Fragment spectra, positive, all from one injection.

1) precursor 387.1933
175.015 100 C6H8O4P+
57.070 39 C4H9+
71.049 23 C4H7O+
83.049 18 C5H7O+
43.053 10 C3H7+
157.005 9 C6H6O3P+
129.070 7 C10H9+
91.054 6 C7H7+
55.053 6 C4H7+
41.039 6 C3H5+
77.037 5 C6H5+
147.117 5 C11H15+
95.048 4 C6H7O+
55.017 3
175.084 3
181.025 2
98.983 2
Annotation: Likely formula C19H31O6P ([M+H]+, ion C19H32O6P+). Eluted at 2.1 min.
Ranked candidates for C19H31O6P [M+H]+: CC(C)(C)c1ccc(OP2(=O)OCC(CO)(CO)CO2)c(C(C)(C)C)c1 (in silico): 17%; other: 83%

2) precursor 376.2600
57.070 100 C4H9+ (piece *C(C)(C)C)
275.175 14 C16H23N2O2+ (piece *c1cc(NC(=O)C(C)(C)C)cc(NC(=O)C(C)(C)C)c1)
209.127 12 C11H17N2O2+ (C10H17NO lost)
125.070 11 C6H9N2O+
208.144 11 C11H18N3O+ (C10H16O2 lost)
191.116 6 C11H15N2O+ (C10H19NO2 lost)
126.055 5 C6H8NO2+
302.185 5 C17H24N3O2+ (C4H10O lost)
292.201 4 C16H26N3O2+ (piece *Nc1cc(NC(=O)C(C)(C)C)cc(NC(=O)C(C)(C)C)c1)
41.038 4 C3H5+
218.129 4 C12H16N3O+ (C9H18O2 lost)
135.055 2
Annotation: Likely CC(C)(C)C(=O)Nc1cc(NC(=O)C(C)(C)C)cc(NC(=O)C(C)(C)C)c1 (C21H33N3O3, [M+H]+). Class: Benzene and substituted derivatives. Eluted at 2.3 min.
Ranked candidates for C21H33N3O3 [M+H]+: CC(C)(C)C(=O)Nc1cc(NC(=O)C(C)(C)C)cc(NC(=O)C(C)(C)C)c1: 73%; other: 27%

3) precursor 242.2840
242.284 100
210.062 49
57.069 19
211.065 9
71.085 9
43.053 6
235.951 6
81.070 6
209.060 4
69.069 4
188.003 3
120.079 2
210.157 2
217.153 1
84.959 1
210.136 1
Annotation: Ion formula C16H36N+; adduct and structure open. Eluted at 2.2 min.

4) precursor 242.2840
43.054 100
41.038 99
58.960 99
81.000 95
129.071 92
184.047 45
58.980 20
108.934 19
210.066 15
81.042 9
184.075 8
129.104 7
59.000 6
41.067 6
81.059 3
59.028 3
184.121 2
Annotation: Ion formula C16H36N+; adduct and structure open. Much of the strong signal is not assigned to this ion. Eluted at 2.6 min.

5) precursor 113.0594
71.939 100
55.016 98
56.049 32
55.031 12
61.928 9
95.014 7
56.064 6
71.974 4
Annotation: Ion formula C6H9O2+; adduct and structure open. A better scan would help confirm this. Much of the strong signal is not assigned to this ion. Eluted at 2.1 min.

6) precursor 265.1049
265.104 100 precursor
79.054 20 C6H7+ (C6H11NaO5 lost)
97.064 18 C6H9O+ (C6H9NaO4 lost)
93.070 17 C7H9+ (C5H9NaO5 lost)
131.001 15
193.081 14
55.053 11 C4H7+
146.994 10
107.049 10 C7H7O+ (C5H11NaO4 lost)
128.982 9 C4HO5+ (C8H17Na lost)
177.000 9
136.075 8
101.059 7 C5H9O2+ (C7H9NaO3 lost)
113.058 5 C6H9O2+ (C6H9NaO3 lost)
101.972 4
195.016 4
98.973 3
134.995 2
79.080 2
131.026 2
147.016 1
195.035 1
97.108 1
131.056 1
Annotation: Tentative composition C12H18NaO5+. A better scan would help confirm this. Eluted at 2.0 min.

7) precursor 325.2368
233.190 100 C16H25O+ (C3H8O3 lost)
215.179 74 C16H23+ (C3H10O4 lost)
325.237 35 precursor
135.116 22 C10H15+ (C9H18O4 lost)
149.132 17 C11H17+ (C8H16O4 lost)
121.101 16 C9H13+
145.101 15 C11H13+ (C8H20O4 lost)
95.085 15 C7H11+
307.227 13 C19H31O3+ (H2O lost)
205.194 11 C15H25+ (C4H8O4 lost)
173.132 10 C13H17+ (C6H16O4 lost)
159.117 9 C12H15+ (C7H18O4 lost)
81.068 9
147.115 9
93.070 8 C7H9+
123.117 8 C9H15+
151.110 8 C10H15O+ (C9H18O3 lost)
137.132 7 C10H17+ (C9H16O4 lost)
216.183 7
113.096 6 C7H13O+
133.101 6 C10H13+ (C9H20O4 lost)
235.206 6 C16H27O+ (C3H6O3 lost)
131.084 6
99.080 5 C6H11O+
123.081 4 C8H11O+
149.096 4 C10H13O+ (C9H20O3 lost)
251.198 4 C16H27O2+ (C3H6O2 lost)
111.080 4
109.101 4
161.131 3
175.145 3
151.147 3
129.089 3
177.127 3
187.149 3
163.111 3
Annotation: Likely the lipid MG 16:3 (C19H32O4, [M+H]+). Eluted at 2.0 min.

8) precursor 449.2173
191.106 100 C12H15O2+
233.117 67 C14H17O3+
171.080 56 C12H11O+
173.096 46 C12H13O+
145.101 28 C11H13+
215.106 26 C14H15O2+
197.097 21 C14H13O+
243.102 19 C15H15O3+
43.017 17 C2H3O+
83.048 15 C5H7O+
261.109 15
173.061 11
191.072 11
219.065 11 C12H11O4+
123.081 10
109.066 10
175.114 10
169.028 10
234.123 10
279.127 8
147.080 8 C10H11O+
163.110 8
187.111 8 C13H15O+
131.085 7 C10H11+
158.073 7
256.096 7
147.117 7 C11H15+
149.096 7 C10H13O+
365.221 6
431.271 6
55.053 6 C4H7+
314.792 6
182.070 5
174.133 5
201.054 4 C12H9O3+
111.078 4
Annotation: Tentative composition C24H33O8+. A better scan would help confirm this. Eluted at 2.6 min.
Ranked candidates for C24H32O8 [M+H]+: C=C1C(=O)OC2CC(C)C=CC(=O)C(C)(O)C(OC(=O)C3CC3)C(OC(=O)CC(C)C)C12: 10%; C=C(C)C(=O)OC1C2C(=C)C(=O)OC2CC(C)C=CC(=O)C(C)(O)C1OC(=O)CC(C)C: 8%; other: 82%

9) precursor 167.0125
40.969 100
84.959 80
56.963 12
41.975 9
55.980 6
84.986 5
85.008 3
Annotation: Likely inorganic or metal-containing ion. Eluted at 2.5 min.

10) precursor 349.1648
201.091 100 C13H13O2+ (C6H12O4 lost)
155.086 43 C12H11+ (C7H14O6 lost)
43.017 27 C2H3O+
173.095 22 C12H13O+ (C7H12O5 lost)
145.101 19 C11H13+
171.079 16 C12H11O+ (C7H14O5 lost)
215.108 13
172.086 10
199.112 7 C14H15O+ (C5H10O5 lost)
129.070 6 C10H9+
191.106 5 C12H15O2+ (C7H10O4 lost)
131.085 5 C10H11+
235.094 4
197.095 4
233.118 4
145.064 3
43.054 3
225.091 3
249.107 3
170.970 3
144.092 3
202.096 3
243.101 3
77.038 3
217.083 2
201.163 2
163.109 2
57.033 2
183.079 2
Annotation: Tentative composition C19H25O6+. Eluted at 2.6 min.

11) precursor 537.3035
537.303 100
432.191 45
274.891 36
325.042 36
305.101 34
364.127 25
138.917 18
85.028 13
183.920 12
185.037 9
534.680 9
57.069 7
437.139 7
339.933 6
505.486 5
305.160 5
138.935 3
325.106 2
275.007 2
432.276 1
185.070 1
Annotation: Tentative composition C27H46NaO9+. A better scan would help confirm this. Much of the strong signal is not assigned to this ion. Eluted at 2.5 min.

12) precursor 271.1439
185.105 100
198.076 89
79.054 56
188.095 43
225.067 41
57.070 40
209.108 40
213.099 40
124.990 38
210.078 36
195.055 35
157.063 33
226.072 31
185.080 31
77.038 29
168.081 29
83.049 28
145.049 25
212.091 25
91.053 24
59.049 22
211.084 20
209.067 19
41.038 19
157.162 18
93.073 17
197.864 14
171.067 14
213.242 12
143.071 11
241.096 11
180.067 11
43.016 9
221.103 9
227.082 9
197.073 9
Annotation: Ion formula C16H19N2O2+; adduct and structure open. A better scan would help confirm this. Much of the strong signal is not assigned to this ion. Eluted at 2.0 min.

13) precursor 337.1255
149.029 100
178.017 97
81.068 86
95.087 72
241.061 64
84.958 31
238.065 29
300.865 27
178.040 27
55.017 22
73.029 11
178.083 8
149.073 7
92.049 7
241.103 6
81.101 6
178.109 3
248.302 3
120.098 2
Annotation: Ion formula C15H22NaO7+; adduct and structure open. A better scan would help confirm this. Much of the strong signal is not assigned to this ion. Eluted at 2.1 min.

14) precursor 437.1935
437.193 100 precursor
83.048 36 C5H7O+
121.063 34 C8H9O+
122.978 27
131.048 27 C9H7O+
192.078 25 C11H12O3+•
165.092 23
128.058 21
304.124 21
147.080 17 C10H11O+
43.017 16 C2H3O+
55.053 9
174.066 9
303.122 9 C17H19O5+ (C7H11NaO lost)
267.091 7
143.084 6
147.100 5 C7H15O3+
55.062 4
123.011 4
205.084 3 C10H14NaO3+
303.893 3
144.958 3
121.119 2
131.102 2
192.148 1
165.156 1
304.211 1
303.148 1
121.104 1
128.100 1
Annotation: Tentative composition C24H30NaO6+. A better scan would help confirm this. Eluted at 2.4 min.

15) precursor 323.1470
55.018 100 C3H3O+
43.018 16 C2H3O+
57.034 11 C3H5O+
87.044 10 C4H7O2+
113.059 7 C6H9O2+
252.128 6
111.972 4
55.046 3
41.043 3
224.133 2
Annotation: Tentative composition C15H24NaO6+. A better scan would help confirm this. Eluted at 2.3 min.
Ranked candidates for C15H24O6 [M+Na]+: 2-[2-(2-prop-2-enoyloxypropoxy)propoxy]propyl prop-2-enoate, C=CC(=O)OCC(C)OCC(C)OCC(C)OC(=O)C=C: 25%; C=CC(=O)OC(C)COCC(C)OCC(C)OC(=O)C=C: 4%; C=CC(=O)OCCOCC(C)(C)COCCOC(=O)C=C: 3%; other: 68%

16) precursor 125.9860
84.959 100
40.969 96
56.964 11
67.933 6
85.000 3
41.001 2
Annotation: Likely inorganic or metal-containing ion. Eluted at 2.4 min.

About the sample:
Sample origin: Thapsia garganica
Preparation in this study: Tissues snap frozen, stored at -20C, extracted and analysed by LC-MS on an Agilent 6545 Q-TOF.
Project: Thapsia Chemical Defense
